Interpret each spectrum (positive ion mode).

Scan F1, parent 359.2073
strong (>30%): 55.055 [C4H7+] 69.070 [C5H9+] 83.086 [C6H11+] 97.101 [C7H13+] 111.080 [C7H11O+] 125.096 143.070 [C7H11O3+] 209.117 [C12H17O3+ (C6H14O4 lost)] 295.190 [C17H27O4+ (CH2O2 + H2O lost)] 359.211 [precursor]
Which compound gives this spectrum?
Best ion formula, uncertain: C18H31O7+. A better scan would help confirm this. Confidence 0.86. Elutes at 3.3 min.

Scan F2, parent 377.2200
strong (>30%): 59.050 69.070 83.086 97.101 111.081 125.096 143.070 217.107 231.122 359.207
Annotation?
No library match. Formula candidates: C19H29N4O4+, score 0.10. Low-mass fragments fit 97.101 C7H13+, 83.086 C6H11+, 69.070 C5H9+, 59.050 C3H7O+. Elutes at 3.3 min.

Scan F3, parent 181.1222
strong (>30%): 56.965 85.029 [C4H5O2+ (C7H12 lost)] 93.070 [C7H9+ (C4H8O2 lost)] 95.086 [C7H11+ (C4H6O2 lost)] 107.086 [C8H11+ (C3H6O2 lost)] 121.101 135.117 [C10H15+ (CH2O2 lost)] 145.101 [C11H13+ (2 H2O lost)] 163.112 [C11H15O+ (H2O lost)] 181.122 [precursor]
Identity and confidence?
Composition C11H17O2+; not identified further. Confidence 1.00. Elutes at 3.4 min.

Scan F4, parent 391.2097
strong (>30%): 149.023 [C8H5O3+] 391.210 [precursor]
medium (5-30%): 71.086 [C5H11+] 125.096 227.128 [C12H19O4+ (C8H13NaO2 lost)] 235.094 [C11H16NaO4+ (C9H16O2 lost)] 251.125 [C12H20NaO4+ (C8H12O2 lost)] 373.198 [C20H30NaO5+ (H2O lost)]
weak (<5%): 57.070 [C4H9+] 167.034 [C8H7O4+]
What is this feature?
Ion C20H32NaO6+, likely [M+Na]+ of C20H32O6; structure open. Confidence 0.75. Elutes at 3.4 min.

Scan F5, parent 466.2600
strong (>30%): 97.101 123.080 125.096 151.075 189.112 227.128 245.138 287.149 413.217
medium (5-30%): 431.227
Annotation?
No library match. No confident formula. Low-mass fragments fit 97.101 C7H13+. Elutes at 3.4 min.

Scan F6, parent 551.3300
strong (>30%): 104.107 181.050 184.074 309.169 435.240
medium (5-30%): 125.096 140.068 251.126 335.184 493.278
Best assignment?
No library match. Formula candidates: C27H48N2NaO8+, score 0.15. Low-mass fragments fit 104.107 C5H14NO+. Elutes at 3.4 min.

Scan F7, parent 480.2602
strong (>30%): 107.049 [C7H7O+] 189.127 [C13H17O+] 283.169 [C19H23O2+ (C6H15NO6 lost)]
medium (5-30%): 85.028 [C4H5O2+] 99.044 [C5H7O2+] 107.086 [C8H11+] 123.080 125.096 147.080 [C10H11O+] 480.260 [precursor]
Best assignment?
Likely OCC1OC(OC(CCCCc2ccc(O)cc2)CCc2ccc(O)cc2)C(O)C(O)C1O or a close isomer (C25H34O8, [M+NH4]+). Likely class: Diarylheptanoids. Confidence 0.75. Elutes at 3.4 min.
Structure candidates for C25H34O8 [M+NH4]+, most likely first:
  OCC1OC(OC(CCCCc2ccc(O)cc2)CCc2ccc(O)cc2)C(O)C(O)C1O: 0.75
  OCC1OC(Oc2ccc(CCCCC(O)CCc3ccc(O)cc3)cc2)C(O)C(O)C1O: 0.07
  none of these: 0.18

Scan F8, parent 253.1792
strong (>30%): 81.070 [C6H9+ (C9H16O3 lost)] 95.086 [C7H11+ (C8H14O3 lost)] 107.086 [C8H11+ (C7H14O3 lost)] 109.101 [C8H13+ (C7H12O3 lost)] 125.096 147.117 [C11H15+ (C4H10O3 lost)] 229.075 235.168 [C15H23O2+ (H2O lost)] 235.217 247.085
What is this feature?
Ion C15H25O3+, likely [M+H]+ of C15H24O3; structure open. Confidence 0.78. Elutes at 3.4 min.

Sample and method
Species: Homo sapiens
Acquired on: Q Exactive
Sample metadata: material: anal region; clinical group: healthy; extract: ethanol-water (9:1); method: C18 positive ESI, Q Exactive
Title: Amerindians UrbanizationGradient
Tags: feces, urine, skin, urban
